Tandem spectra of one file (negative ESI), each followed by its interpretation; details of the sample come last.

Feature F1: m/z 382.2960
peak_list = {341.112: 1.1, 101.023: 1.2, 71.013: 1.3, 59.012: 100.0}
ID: Tentative composition C22H40NO4-. Collision energy 27.5.

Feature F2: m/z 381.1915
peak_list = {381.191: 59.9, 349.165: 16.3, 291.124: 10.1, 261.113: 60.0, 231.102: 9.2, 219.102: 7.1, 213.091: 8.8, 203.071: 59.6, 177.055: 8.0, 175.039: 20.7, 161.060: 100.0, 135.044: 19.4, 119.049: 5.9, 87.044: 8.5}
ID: C20H29O7-; most likely C20H30O7 as [M-H]-. No structure assigned. Collision energy 27.5.

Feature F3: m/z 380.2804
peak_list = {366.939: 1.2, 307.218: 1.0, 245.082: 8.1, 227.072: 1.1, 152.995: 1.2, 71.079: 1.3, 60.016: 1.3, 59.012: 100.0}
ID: Tentative composition C22H38NO4-. Collision energy 27.5.

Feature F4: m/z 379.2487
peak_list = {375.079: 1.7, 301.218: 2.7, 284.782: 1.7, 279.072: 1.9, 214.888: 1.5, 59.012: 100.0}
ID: C22H35O5-; most likely C22H36O5 as [M-H]-. No structure assigned. Collision energy 27.5.

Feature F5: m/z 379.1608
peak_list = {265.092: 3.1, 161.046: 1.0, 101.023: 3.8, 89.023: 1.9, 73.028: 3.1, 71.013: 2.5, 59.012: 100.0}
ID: Tentative composition C16H27O10-. Collision energy 27.5.

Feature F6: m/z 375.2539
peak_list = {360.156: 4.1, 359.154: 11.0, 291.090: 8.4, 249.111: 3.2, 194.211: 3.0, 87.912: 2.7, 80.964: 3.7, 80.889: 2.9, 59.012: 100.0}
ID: C23H35O4-; most likely C23H36O4 as [M-H]-. No structure assigned. Collision energy 27.5.

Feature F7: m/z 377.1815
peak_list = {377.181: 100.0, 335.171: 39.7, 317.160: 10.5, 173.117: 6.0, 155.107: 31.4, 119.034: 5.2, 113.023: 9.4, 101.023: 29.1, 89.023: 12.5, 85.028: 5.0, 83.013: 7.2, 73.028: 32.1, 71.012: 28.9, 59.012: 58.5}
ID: Precursor loses C2H2O to 335.171, C2H4O2 to 317.160. Formula: undetermined. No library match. Collision energy 27.5.

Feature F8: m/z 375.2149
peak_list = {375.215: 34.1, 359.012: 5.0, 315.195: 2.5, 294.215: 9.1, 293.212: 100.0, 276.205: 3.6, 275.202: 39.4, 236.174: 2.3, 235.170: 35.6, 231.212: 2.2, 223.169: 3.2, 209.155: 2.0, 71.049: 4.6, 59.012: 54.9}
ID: Formula: undetermined. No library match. Collision energy 27.5.

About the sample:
Organism listed for the study: Citrus trifoliata
Instrument: Q Exactive
Project: Reference metabolome of Citrus trifoliata, several tissues, redundant spectra removed
